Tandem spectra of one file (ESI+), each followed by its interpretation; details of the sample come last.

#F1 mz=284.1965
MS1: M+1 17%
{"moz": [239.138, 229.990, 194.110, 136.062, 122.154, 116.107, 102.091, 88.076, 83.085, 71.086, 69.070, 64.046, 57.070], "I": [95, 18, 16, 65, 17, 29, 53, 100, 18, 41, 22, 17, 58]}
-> Tentative composition C14H26N3O3+. This spectrum alone may not be enough to confirm it. (p = 0.80). It comes off at 4.2 min. Collision energy 40.
Annotated peaks: 57.070 C4H9+; 69.070 C5H9+; 71.086 C5H11+; 83.085 C6H11+; 88.076 C4H10NO+; 102.091 C5H12NO+; 116.107 C6H14NO+; 239.138 C12H19N2O3+ (loss of C2H7N)

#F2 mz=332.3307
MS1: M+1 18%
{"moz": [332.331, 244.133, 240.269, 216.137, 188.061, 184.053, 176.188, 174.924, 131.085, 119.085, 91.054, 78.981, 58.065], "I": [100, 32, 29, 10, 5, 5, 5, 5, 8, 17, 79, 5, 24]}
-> Likely Benzyl-dimethyl-tetradecylammonium, CCCCCCCCCCCCCC[N+](C)(C)Cc1ccccc1 or a close isomer (C23H42N, [M]+). Likely class: Benzene and substituted derivatives. (p = 0.90). It comes off at 4.0 min. Collision energy 40.
Annotated peaks: 58.065 C3H8N+; 91.054 C7H7+; 119.085 C9H11+; 131.085 C10H11+; 240.269 C16H34N+ (loss of C7H8); 332.331 C23H42N+ precursor
Chance of each structure for C23H42N [M]+: Benzyl-dimethyl-tetradecylammonium, CCCCCCCCCCCCCC[N+](C)(C)Cc1ccccc1 90%; something else 10%

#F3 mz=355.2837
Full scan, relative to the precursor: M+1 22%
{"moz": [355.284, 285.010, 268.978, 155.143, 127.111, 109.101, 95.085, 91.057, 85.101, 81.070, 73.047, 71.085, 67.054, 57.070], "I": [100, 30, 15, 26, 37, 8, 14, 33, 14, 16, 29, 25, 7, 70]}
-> Tentative composition C21H39O4+. Possibly formed in the source. (p = 0.70). It comes off at 4.2 min. Collision energy 40.
Annotated peaks: 57.070 C4H9+; 67.054 C5H7+; 71.085 C5H11+; 81.070 C6H9+; 85.101 C6H13+; 95.085 C7H11+; 109.101 C8H13+; 127.111 C8H15O+; 155.143 C10H19O+; 355.284 C21H39O4+ precursor

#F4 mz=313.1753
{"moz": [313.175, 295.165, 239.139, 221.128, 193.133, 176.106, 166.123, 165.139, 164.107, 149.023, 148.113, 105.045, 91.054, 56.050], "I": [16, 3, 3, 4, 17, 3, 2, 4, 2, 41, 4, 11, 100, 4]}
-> Candidate ion formulas, none certain: C15H25N2O5+ (score 0.94, explains 88%). If right, neutral C15H24N2O5, [M+H]+. Under C15H25N2O5+: assigned ions: 193.133 C11H17N2O+, 165.139 C10H17N2+, 149.023 C8H5O3+, 105.045 C6H5N2+, 91.054 C7H7+. The spectrum may be mixed. It comes off at 4.1 min. Collision energy 40.

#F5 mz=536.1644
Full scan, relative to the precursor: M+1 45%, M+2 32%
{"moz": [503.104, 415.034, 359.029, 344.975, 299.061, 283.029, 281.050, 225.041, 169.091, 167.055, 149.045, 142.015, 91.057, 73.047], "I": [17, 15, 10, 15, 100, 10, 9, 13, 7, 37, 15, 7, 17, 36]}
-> Likely siloxane background ion. (p = 0.95). It comes off at 4.2 min. Collision energy 40.

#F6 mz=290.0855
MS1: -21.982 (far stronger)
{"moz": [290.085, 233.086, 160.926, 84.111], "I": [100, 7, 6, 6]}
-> Tentative composition C10H13N5NaO4+. This ion alone may not settle the call. It comes off at 4.1 min. Collision energy 40.

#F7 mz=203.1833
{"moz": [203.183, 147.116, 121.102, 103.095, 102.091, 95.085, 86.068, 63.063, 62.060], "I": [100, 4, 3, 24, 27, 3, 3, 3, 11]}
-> Ion formula C11H24NO2+; adduct and structure open. Likely class: Piperidines. What was isolated is the M+1 isotope of that ion. (p = 0.98). It comes off at 4.1 min. Collision energy 40.

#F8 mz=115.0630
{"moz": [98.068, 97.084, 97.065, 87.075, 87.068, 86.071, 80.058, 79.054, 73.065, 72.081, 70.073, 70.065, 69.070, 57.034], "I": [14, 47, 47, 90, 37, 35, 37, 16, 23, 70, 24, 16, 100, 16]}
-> Neutral losses: CO to 87.068. Low-mass fragments fit 73.065 C4H9O+, 70.065 C4H8N+, 69.070 C5H9+, 57.034 C3H5O+. The spectrum may be mixed. It comes off at 4.3 min. Collision energy 40.

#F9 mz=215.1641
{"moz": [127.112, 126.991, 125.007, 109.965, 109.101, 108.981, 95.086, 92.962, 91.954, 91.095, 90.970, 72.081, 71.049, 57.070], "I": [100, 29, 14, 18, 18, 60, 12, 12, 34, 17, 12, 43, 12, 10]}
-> Tentative composition C12H23O3+. This spectrum alone may not be enough to confirm it. The spectrum may be mixed. It comes off at 4.1 min. Collision energy 40.

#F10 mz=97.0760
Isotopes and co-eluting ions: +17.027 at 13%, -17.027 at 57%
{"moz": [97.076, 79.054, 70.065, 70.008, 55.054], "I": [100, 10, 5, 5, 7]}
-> Ion C5H9N2+, likely [M+H]+ of C5H8N2; structure open. It comes off at 4.2 min. Collision energy 40.

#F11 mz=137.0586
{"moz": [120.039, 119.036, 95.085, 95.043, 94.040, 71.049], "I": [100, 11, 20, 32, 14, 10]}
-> Low-mass fragments fit 94.040 C4H4N3+, 71.049 C4H7O+. The spectrum may be mixed. It comes off at 4.1 min. Collision energy 40.

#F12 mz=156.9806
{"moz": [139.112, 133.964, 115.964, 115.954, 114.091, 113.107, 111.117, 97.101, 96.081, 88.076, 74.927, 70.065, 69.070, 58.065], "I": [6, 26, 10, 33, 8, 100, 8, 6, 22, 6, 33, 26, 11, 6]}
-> Unassigned. The spectrum may be mixed. It comes off at 4.1 min. Collision energy 40.

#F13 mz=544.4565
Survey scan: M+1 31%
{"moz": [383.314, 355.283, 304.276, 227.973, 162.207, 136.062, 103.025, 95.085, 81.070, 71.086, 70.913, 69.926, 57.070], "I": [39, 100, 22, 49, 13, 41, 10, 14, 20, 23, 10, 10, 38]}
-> Ion C31H62NO6+, likely [M+NH4]+ of C31H58O6; structure open. Likely class: Glycerolipids. (p = 0.90). It comes off at 4.0 min. Collision energy 40.
Annotated peaks: 57.070 C4H9+; 71.086 C5H11+; 81.070 C6H9+; 95.085 C7H11+; 355.283 C21H39O4+; 383.314 C23H43O4+

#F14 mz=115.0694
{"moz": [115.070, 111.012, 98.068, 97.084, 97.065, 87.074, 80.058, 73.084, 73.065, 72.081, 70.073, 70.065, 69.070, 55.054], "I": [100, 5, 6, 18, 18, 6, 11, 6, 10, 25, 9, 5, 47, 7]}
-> No confident match or formula. The spectrum may be mixed. It comes off at 4.1 min. Collision energy 40.

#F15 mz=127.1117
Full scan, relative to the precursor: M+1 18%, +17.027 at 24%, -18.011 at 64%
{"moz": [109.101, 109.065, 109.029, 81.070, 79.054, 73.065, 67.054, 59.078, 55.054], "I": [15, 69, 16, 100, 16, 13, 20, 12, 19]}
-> Ion C8H15O+, likely [M+H]+ of C8H14O; structure open. (p = 0.89). It comes off at 4.1 min. Collision energy 40.
Annotated peaks: 55.054 C4H7+ (loss of C4H8O); 67.054 C5H7+ (loss of C3H8O); 73.065 C4H9O+ (loss of C4H6); 79.054 C6H7+ (loss of C2H8O); 81.070 C6H9+ (loss of C2H6O); 109.101 C8H13+ (loss of H2O)

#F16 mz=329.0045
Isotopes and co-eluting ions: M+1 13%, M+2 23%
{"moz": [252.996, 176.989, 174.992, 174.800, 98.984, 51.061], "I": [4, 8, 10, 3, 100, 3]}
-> Tentative composition C9H19Cl3O4P+. What was isolated is the M+2 isotope of that ion. (p = 0.68). It comes off at 4.2 min. Collision energy 40.

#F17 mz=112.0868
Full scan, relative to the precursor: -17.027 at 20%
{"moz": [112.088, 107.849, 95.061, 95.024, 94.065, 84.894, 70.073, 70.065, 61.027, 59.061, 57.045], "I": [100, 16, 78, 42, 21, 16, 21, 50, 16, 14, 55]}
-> Ion C5H10N3+, likely [M+H]+ of C5H9N3; structure open. (p = 0.74). It comes off at 4.2 min. Collision energy 40.
Annotated peaks: 57.045 C2H5N2+ (loss of C3H5N); 59.061 C2H7N2+ (loss of C3H3N); 70.065 C4H8N+ (loss of CH2N2); 95.061 C5H7N2+ (loss of NH3); 112.088 C5H10N3+ precursor
Chance of each structure for C5H9N3 [M+H]+: Betazole, NCCc1ccn[nH]1 14%; something else 86%

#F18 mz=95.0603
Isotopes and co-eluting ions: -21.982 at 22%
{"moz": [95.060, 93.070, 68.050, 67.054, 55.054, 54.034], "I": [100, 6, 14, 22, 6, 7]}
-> Ion formula C5H7N2+; adduct and structure open. It comes off at 4.0 min. Collision energy 40.

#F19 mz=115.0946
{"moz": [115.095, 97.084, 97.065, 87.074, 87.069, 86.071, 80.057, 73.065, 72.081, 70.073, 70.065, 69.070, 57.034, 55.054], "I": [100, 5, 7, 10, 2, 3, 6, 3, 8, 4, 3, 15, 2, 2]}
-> Ion C6H12NO+, likely [M+H]+ of C6H11NO; structure open. What was isolated is the M+1 isotope of that ion. (p = 0.80) The spectrum may be mixed. It comes off at 4.2 min. Collision energy 40.

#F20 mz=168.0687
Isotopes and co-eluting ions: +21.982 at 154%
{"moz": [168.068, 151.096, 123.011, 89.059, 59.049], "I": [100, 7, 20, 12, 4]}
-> Tentative composition C5H14NO3S+. (p = 0.83). It comes off at 4.1 min. Collision energy 40.
Annotated peaks: 59.049 C3H7O+; 89.059 C4H9O2+ (loss of CH5NOS); 123.011 C3H7O3S+ (loss of C2H7N); 168.068 C5H14NO3S+ precursor

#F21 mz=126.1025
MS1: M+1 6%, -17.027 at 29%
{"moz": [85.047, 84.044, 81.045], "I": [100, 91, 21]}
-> Ion C6H12N3+, likely [M+H]+ of C6H11N3; structure open. It comes off at 4.2 min. Collision energy 40.

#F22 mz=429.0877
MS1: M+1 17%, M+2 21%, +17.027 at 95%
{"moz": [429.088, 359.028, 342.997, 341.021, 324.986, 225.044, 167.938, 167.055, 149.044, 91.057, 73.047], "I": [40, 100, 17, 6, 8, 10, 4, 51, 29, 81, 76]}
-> Likely siloxane background ion. (p = 0.95). It comes off at 4.1 min. Collision energy 40.

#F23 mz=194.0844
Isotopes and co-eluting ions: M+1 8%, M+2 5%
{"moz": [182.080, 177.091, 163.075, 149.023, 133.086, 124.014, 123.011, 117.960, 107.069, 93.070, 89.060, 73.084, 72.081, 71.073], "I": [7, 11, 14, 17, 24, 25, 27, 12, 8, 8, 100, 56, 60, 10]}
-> Tentative composition C7H16NO3S+. (p = 0.73). It comes off at 4.1 min. Collision energy 40.
Annotated peaks: 72.081 C4H10N+; 89.060 C4H9O2+; 93.070 C7H9+; 107.069 C4H11O3+ (loss of C3H5NS); 123.011 C3H7O3S+ (loss of C4H9N); 133.086 C6H13O3+ (loss of CH3NS)

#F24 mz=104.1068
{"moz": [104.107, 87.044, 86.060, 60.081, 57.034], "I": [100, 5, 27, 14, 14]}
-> Ion formula C5H14NO+; adduct and structure open. The spectrum may be mixed. It comes off at 4.1 min. Collision energy 40.

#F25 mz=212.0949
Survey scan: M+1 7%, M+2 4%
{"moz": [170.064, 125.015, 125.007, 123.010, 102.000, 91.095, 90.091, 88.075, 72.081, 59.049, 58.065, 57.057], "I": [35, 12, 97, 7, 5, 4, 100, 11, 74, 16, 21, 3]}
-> Ion C7H18NO4S+, likely [M+H]+ of C7H17NO4S; structure open. Likely class: Organic sulfonic acids and derivatives. (p = 0.74). It comes off at 4.0 min. Collision energy 40.
Annotated peaks: 58.065 C3H8N+; 59.049 C3H7O+; 72.081 C4H10N+; 88.075 C4H10NO+; 90.091 C4H12NO+; 102.000 C3H4NOS+; 123.010 C3H7O3S+ (loss of C4H11NO)
Chance of each structure for C7H17NO4S [M+H]+: C[N+](C)(CCO)CCCS(=O)(=O)[O-] 34%; CCN(CCO)CCCS(=O)(=O)O (in silico) 4%; something else 62%

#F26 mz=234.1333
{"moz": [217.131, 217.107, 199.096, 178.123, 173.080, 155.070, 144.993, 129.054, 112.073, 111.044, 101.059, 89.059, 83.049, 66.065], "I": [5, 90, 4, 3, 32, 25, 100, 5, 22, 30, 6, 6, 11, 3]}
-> Ion formula C10H20NO5+; adduct and structure open. (p = 1.00) The spectrum may be mixed. It comes off at 4.1 min. Collision energy 40.
Annotated peaks: 83.049 C5H7O+; 89.059 C4H9O2+; 101.059 C5H9O2+; 111.044 C6H7O2+; 129.054 C6H9O3+; 155.070 C8H11O3+ (loss of C2H9NO2); 173.080 C8H13O4+ (loss of C2H7NO); 199.096 C10H15O4+ (loss of H2O + NH3); 217.107 C10H17O5+ (loss of NH3)

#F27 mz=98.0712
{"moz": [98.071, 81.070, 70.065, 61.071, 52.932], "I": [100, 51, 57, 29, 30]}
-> Ion C4H8N3+, likely [M+H]+ of C4H7N3; structure open. It comes off at 4.2 min. Collision energy 40.

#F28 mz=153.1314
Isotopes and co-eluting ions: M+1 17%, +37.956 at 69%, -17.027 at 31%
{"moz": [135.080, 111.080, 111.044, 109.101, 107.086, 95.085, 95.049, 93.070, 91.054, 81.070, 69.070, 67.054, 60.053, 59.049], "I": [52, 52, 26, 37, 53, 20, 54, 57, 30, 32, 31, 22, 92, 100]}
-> Ion formula C6H18NO3+; adduct and structure open. What was isolated is the M+1 isotope of that ion. It comes off at 4.1 min. Collision energy 40.

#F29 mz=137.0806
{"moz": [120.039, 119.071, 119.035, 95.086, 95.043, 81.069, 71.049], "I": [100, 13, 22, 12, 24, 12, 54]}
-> Ion formula C5H13O4+; adduct and structure open. A better scan would help confirm this. The spectrum may be mixed. It comes off at 4.2 min. Collision energy 40.

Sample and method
Instrument: Thermo Q Exactive HF-X Orbitrap
Run type: pooled QC
Method: data-dependent MS/MS, positive mode
Sample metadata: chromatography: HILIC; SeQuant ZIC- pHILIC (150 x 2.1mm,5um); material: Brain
Study: Balancing brain metabolic states during sickness and recovery sleep
Accession: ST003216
